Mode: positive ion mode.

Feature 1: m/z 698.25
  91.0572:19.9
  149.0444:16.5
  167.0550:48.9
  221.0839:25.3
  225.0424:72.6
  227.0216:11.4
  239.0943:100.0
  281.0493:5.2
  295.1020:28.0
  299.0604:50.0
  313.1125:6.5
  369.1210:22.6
Likely siloxane background ion. Estimated probability 0.95. RT 12.0 min.

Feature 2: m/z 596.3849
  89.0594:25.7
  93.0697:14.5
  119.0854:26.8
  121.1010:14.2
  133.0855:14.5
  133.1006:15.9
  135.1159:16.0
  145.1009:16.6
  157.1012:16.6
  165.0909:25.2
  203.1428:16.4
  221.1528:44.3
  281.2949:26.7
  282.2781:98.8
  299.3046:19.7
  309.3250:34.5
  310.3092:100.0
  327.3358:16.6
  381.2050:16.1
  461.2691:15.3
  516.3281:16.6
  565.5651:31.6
Low-mass fragments fit 165.0909 C10H13O2+, 157.1012 C12H13+, 135.1159 C10H15+, 119.0854 C9H11+, 93.0697 C7H9+, 89.0594 C4H9O2+. No confident formula. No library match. RT 11.9 min.

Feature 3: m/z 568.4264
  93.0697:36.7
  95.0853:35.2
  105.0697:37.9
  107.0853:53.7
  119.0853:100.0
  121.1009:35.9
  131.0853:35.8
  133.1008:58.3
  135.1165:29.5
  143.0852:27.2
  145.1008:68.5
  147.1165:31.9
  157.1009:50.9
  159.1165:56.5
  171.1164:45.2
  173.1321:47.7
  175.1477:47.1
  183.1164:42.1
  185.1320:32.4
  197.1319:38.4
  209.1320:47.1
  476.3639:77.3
Low-mass fragments fit 173.1321 C13H17+, 171.1164 C13H15+, 159.1165 C12H15+, 157.1009 C12H13+, 147.1165 C11H15+, 143.0852 C11H11+, 135.1165 C10H15+, 131.0853 C10H11+, 119.0853 C9H11+, 107.0853 C8H11+, 105.0697 C8H9+, 95.0853 C7H11+, 93.0697 C7H9+. No confident formula. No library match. RT 11.9 min.

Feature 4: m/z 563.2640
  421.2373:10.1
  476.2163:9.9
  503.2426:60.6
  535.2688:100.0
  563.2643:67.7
No confident formula. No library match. RT 12.0 min.

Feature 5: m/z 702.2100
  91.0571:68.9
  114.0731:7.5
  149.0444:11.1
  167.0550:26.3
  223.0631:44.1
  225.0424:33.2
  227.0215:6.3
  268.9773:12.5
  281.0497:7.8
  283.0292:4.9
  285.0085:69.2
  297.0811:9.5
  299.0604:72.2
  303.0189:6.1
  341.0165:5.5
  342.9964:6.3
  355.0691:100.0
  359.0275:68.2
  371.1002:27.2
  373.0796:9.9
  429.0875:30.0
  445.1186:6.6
Likely siloxane background ion. Estimated probability 0.95. RT 11.9 min.

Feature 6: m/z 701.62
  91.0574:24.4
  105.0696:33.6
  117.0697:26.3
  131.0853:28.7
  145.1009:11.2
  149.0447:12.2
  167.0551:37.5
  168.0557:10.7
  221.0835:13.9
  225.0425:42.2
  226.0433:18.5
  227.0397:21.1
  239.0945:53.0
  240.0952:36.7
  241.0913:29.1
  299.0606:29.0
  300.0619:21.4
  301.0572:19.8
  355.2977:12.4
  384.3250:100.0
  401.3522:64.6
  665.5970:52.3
Likely siloxane background ion. This scan alone may not settle the call. Estimated probability 0.93. RT 12.1 min.

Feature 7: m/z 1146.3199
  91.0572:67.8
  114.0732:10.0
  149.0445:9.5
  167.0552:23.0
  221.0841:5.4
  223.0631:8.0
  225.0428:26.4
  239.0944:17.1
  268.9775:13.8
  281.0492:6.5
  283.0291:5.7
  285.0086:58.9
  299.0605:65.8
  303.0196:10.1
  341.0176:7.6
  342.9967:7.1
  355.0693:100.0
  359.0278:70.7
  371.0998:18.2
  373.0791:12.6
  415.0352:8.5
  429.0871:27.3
Likely siloxane background ion. Estimated probability 0.95. RT 12.0 min.

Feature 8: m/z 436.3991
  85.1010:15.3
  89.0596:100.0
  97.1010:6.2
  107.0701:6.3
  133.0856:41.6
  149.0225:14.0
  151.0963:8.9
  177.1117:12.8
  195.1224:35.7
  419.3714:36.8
Low-mass fragments fit 151.0963 C6H15O4+, 107.0701 C4H11O3+, 97.1010 C7H13+, 89.0596 C4H9O2+, 85.1010 C6H13+. No confident formula. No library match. RT 11.9 min.

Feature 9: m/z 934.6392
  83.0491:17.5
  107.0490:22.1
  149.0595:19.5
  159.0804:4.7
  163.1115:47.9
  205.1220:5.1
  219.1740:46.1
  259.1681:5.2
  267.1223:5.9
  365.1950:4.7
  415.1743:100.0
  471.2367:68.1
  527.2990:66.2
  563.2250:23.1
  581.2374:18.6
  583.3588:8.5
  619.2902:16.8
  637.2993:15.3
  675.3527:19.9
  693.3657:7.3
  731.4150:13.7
Low-mass fragments fit 163.1115 C11H15O+, 107.0490 C7H7O+, 83.0491 C5H7O+. No confident formula. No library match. RT 11.8 min.

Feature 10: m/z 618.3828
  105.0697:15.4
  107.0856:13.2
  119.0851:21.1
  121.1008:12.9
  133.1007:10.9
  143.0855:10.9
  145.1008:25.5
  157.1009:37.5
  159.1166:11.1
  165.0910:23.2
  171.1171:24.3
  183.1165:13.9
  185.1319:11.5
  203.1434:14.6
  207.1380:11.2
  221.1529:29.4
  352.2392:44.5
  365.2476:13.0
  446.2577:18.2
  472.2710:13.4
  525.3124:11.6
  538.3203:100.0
Low-mass fragments fit 171.1171 C13H15+, 165.0910 C10H13O2+, 159.1166 C12H15+, 157.1009 C12H13+, 143.0855 C11H11+, 119.0851 C9H11+, 107.0856 C8H11+, 105.0697 C8H9+. No confident formula. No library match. RT 11.8 min.

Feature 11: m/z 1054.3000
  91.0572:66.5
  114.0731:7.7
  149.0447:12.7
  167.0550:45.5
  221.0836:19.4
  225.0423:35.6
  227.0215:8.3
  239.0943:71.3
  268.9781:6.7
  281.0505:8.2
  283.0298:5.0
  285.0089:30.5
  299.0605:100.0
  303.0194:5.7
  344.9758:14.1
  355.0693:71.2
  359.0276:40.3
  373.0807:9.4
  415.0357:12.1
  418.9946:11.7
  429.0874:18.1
Likely siloxane background ion. Estimated probability 0.95. RT 12.0 min.

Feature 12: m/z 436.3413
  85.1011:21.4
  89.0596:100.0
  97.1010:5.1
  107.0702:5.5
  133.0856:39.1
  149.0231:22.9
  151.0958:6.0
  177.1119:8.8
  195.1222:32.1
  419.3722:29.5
Low-mass fragments fit 107.0702 C4H11O3+, 97.1010 C7H13+, 89.0596 C4H9O2+, 85.1011 C6H13+. No confident formula. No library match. RT 11.8 min.

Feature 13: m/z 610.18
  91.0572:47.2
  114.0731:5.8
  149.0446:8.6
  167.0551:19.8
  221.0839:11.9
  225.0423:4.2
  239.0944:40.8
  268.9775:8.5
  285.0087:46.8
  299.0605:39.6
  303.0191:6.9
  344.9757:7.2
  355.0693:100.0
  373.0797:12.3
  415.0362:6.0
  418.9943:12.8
Likely siloxane background ion. Estimated probability 0.95. RT 12.1 min.

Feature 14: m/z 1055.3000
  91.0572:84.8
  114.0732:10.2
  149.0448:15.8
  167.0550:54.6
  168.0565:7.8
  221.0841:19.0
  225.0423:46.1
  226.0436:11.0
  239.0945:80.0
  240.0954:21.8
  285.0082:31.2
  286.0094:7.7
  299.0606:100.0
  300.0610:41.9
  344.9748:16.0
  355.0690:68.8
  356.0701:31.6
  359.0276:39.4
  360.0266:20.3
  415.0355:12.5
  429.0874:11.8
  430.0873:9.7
Likely siloxane background ion. Estimated probability 0.95. RT 11.9 min.

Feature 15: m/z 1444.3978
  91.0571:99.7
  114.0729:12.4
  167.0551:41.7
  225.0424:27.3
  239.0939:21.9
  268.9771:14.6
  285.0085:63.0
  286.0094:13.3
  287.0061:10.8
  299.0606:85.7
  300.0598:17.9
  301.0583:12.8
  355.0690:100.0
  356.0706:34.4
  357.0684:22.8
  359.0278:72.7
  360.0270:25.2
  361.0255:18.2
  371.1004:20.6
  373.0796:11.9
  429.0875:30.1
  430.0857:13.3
Likely siloxane background ion. Estimated probability 0.95. RT 12.0 min.
